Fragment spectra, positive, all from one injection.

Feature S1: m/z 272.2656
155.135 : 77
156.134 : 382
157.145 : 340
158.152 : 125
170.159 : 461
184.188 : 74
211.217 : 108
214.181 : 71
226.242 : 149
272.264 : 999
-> Unknown. It comes off at 4.2 min.

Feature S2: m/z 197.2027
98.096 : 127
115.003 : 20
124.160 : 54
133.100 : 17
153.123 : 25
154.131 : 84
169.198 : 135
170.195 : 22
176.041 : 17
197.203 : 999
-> Low-mass fragments fit 98.096 C6H12N+. It comes off at 4.1 min.

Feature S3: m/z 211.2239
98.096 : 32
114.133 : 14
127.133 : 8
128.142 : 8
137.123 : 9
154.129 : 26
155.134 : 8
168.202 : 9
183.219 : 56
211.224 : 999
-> Unknown. It comes off at 4.1 min.

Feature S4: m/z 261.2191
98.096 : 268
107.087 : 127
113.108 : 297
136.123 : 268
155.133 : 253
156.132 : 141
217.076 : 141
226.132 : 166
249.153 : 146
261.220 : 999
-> Low-mass fragments fit 113.108 C6H13N2+, 98.096 C6H12N+. It comes off at 4.4 min.

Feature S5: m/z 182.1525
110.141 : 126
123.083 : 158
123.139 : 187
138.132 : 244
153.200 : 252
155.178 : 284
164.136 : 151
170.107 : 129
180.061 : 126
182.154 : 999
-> No confident match or formula. It comes off at 3.8 min.

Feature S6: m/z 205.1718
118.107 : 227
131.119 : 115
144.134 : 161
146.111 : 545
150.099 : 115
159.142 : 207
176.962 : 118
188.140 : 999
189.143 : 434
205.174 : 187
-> No confident match or formula. It comes off at 4.3 min.

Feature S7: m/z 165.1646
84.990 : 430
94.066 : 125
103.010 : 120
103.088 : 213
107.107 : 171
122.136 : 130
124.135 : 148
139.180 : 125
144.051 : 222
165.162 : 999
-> Unknown. It comes off at 4.0 min.

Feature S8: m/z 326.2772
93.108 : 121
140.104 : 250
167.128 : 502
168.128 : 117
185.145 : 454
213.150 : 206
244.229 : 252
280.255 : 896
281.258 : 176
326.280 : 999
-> Not annotated. It comes off at 3.8 min.

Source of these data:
Species: Citrobacter freundii
Mass spectrometer: maXis 4G
This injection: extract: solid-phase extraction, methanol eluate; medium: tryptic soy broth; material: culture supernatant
Data set: AMG Bloom Attack
Keywords: bacteria, cultures, bloom
Repository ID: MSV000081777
